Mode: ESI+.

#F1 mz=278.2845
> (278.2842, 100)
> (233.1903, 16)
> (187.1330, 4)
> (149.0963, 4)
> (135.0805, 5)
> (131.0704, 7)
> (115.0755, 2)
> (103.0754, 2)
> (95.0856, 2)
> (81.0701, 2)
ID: The ion is C19H36N+. This scan alone may not settle the call. Elutes at 8.5 min.

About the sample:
Source given for the study: environmental samples
MS platform: Q Exactive
Study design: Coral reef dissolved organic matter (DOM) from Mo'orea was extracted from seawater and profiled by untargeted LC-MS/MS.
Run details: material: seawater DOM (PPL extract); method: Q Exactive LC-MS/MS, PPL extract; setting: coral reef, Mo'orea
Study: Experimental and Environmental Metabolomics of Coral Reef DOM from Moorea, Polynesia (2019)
